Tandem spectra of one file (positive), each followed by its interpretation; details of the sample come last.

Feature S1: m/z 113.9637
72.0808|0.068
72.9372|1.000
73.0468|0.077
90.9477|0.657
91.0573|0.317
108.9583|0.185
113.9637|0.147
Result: Likely iron adduct ion: FeC2H4NO+. RT = 3.9 min

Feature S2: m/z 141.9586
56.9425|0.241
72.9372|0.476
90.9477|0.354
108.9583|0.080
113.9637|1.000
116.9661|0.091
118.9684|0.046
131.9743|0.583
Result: Reads as inorganic or metal-containing ion. RT = 3.9 min

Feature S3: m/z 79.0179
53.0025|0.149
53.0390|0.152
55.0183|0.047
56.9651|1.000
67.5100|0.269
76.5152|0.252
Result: Ion formula C5H3O+; adduct and structure open. This ion alone may not settle the call. Some main peaks are unassigned, so the spectrum may be mixed. RT = 4.0 min

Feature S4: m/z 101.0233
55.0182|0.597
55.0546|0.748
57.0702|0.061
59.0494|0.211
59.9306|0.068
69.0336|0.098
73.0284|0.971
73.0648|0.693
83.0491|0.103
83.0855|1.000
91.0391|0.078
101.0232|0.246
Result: Ion formula probably C4H5O3+. Some main peaks are unassigned, so the spectrum may be mixed. RT = 4.0 min

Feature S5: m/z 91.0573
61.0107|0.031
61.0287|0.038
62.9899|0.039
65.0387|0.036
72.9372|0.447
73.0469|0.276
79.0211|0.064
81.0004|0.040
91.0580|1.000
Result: Losses from the precursor: H2O to 73.0469. No formula scored well. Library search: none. RT = 4.1 min

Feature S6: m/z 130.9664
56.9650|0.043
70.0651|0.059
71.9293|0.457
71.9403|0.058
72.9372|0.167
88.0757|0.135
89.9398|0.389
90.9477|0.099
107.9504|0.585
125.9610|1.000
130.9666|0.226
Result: Reads as inorganic or metal-containing ion. RT = 3.9 min

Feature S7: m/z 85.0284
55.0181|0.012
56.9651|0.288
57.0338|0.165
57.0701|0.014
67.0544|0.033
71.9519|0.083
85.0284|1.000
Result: Ion C4H5O2+, likely [M+H]+ of C4H4O2; structure open. RT = 4.0 min

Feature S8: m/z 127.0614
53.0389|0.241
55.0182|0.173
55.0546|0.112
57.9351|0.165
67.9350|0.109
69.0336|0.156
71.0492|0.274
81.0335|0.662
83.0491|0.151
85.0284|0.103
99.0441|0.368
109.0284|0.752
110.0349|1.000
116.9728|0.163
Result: Ion C4H7N4O+, likely [M+H]+ of C4H6N4O; structure open. RT = 4.0 min

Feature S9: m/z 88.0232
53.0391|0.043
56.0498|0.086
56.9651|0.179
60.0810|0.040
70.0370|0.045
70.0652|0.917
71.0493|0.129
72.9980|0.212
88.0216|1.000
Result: Low-mass fragments fit 56.0498 C3H6N+. No formula scored well. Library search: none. RT = 4.0 min

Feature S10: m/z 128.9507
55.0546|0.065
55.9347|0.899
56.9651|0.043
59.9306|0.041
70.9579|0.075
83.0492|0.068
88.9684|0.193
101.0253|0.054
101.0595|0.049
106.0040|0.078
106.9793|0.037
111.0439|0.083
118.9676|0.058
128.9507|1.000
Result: Reads as inorganic or metal-containing ion. RT = 4.1 min

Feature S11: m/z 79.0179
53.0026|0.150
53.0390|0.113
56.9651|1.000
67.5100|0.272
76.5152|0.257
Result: Ion formula C5H3O+; adduct and structure open. This ion alone may not settle the call. Some main peaks are unassigned, so the spectrum may be mixed. RT = 4.1 min

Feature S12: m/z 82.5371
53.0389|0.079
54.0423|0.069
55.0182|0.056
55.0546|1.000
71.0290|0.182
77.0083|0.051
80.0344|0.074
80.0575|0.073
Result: No formula scored well. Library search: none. RT = 4.1 min

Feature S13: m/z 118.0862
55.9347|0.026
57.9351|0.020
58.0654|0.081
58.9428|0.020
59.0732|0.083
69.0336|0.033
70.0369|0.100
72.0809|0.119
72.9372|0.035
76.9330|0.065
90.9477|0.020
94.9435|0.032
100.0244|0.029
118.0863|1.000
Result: Ion formula C5H12NO2+; adduct and structure open. RT = 3.8 min

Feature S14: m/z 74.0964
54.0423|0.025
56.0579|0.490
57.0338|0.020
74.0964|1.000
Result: Ion formula C4H12N+; adduct and structure open. RT = 4.2 min

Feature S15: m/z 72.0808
55.0546|0.595 = C4H7+ (loss of NH3)
57.0576|0.206
72.0808|1.000 = C4H10N+ precursor
Result: Ion C4H10N+, likely [M+H]+ of C4H9N; structure open. RT = 4.1 min.
Candidates, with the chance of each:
  Pyrrolidine, C1CCNC1 as [M+H]+ (38%)
  1-amino-2-methylpropan-2-ol, CC(C)(O)CN as [M+H-H2O]+ (5%)
  not listed (57%)

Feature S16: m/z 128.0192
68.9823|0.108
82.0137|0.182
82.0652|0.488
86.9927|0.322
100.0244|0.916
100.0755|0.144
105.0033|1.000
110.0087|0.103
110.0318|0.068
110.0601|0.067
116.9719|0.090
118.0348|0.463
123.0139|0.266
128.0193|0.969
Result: Likely magnesium adduct ion: MgC3H6NO3+. RT = 4.1 min

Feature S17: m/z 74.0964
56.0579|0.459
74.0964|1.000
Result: Ion formula C4H12N+; adduct and structure open. RT = 4.0 min

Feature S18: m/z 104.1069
58.0372|0.025
58.0654|0.105 = C3H8N+ (loss of C2H6O)
60.0811|0.152 = C3H10N+ (loss of C2H4O)
62.9292|0.028
86.0318|0.050
97.0077|0.018
104.1070|1.000 = C5H14NO+ precursor
Result: [M]+ of C5H14NO; a weak lead is Choline, C[N+](C)(C)CCO or something close to it. Class: Organonitrogen compounds. RT = 4.1 min.
Candidates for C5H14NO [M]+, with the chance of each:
  Choline, C[N+](C)(C)CCO (44%)
  not listed (56%)

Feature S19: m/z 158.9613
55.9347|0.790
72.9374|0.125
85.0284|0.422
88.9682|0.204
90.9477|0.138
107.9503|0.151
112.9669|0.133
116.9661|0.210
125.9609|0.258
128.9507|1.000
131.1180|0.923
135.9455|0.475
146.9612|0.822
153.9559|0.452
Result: Reads as inorganic or metal-containing ion. RT = 4.1 min

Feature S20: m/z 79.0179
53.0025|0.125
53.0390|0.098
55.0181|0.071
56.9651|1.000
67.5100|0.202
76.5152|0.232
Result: Ion formula C5H3O+; adduct and structure open. This ion alone may not settle the call. Some main peaks are unassigned, so the spectrum may be mixed. RT = 3.9 min

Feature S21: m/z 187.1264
55.9347|0.084
83.0855|0.135 = C6H11+
88.0216|0.777 = C3H6NS+ (loss of C6H13N)
105.0033|0.135
112.9539|0.048
116.9658|0.074
128.9511|0.065
138.8251|0.046
144.9608|0.351
146.9612|0.071
159.1128|0.060
181.9505|0.093
187.1265|1.000 = C9H19N2S+ precursor
Result: [M+H]+ of C9H18N2S; best candidate, uncertain: 3-cyclohexyl-1,1-dimethylthiourea, CN(C)C(=S)NC1CCCCC1. This scan alone may not settle the call. RT = 4.0 min.
Candidates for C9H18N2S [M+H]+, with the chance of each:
  3-cyclohexyl-1,1-dimethylthiourea, CN(C)C(=S)NC1CCCCC1 (69%)
  not listed (31%)

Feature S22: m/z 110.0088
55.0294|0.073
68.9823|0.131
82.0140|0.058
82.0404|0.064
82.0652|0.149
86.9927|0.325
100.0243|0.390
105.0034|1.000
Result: Likely magnesium adduct ion: MgC3H4NO2+. RT = 4.2 min

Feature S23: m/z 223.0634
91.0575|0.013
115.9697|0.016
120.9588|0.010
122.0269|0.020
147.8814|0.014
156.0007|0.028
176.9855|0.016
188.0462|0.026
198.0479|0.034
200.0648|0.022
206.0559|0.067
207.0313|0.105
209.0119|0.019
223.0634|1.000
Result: Reads as siloxane background ion. RT = 4.0 min

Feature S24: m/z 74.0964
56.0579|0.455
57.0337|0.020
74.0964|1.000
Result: Ion formula C4H12N+; adduct and structure open. RT = 3.9 min

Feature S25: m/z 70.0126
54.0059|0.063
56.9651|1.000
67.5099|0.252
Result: Reads as inorganic or metal-containing ion. This scan alone may not settle the call. RT = 4.1 min

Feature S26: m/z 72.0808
55.0546|0.618 = C4H7+ (loss of NH3)
57.0576|0.220
72.0808|1.000 = C4H10N+ precursor
Result: Ion C4H10N+, likely [M+H]+ of C4H9N; structure open. RT = 4.0 min.
Candidates, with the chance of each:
  Pyrrolidine, C1CCNC1 as [M+H]+ (19%)
  1-amino-2-methylpropan-2-ol, CC(C)(O)CN as [M+H-H2O]+ (5%)
  not listed (76%)

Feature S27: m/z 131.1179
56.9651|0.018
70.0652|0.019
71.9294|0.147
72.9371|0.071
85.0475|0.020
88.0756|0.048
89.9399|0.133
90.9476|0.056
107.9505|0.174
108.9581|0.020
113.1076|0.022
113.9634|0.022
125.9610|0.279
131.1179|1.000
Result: Ion formula C6H15N2O+; adduct and structure open. RT = 4.1 min

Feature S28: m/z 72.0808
55.0546|0.672 = C4H7+ (loss of NH3)
57.0576|0.221
72.0808|1.000 = C4H10N+ precursor
Result: Ion formula C4H10N+; adduct and structure open. RT = 3.8 min

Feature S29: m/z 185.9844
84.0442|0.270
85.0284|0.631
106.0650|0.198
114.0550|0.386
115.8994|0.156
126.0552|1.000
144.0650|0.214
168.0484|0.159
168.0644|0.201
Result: No formula scored well. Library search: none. RT = 3.9 min

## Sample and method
Species: Homo sapiens
Run details: method: LC-MS/MS positive, data-dependent MS2 setting IE0; material: breast milk
Title: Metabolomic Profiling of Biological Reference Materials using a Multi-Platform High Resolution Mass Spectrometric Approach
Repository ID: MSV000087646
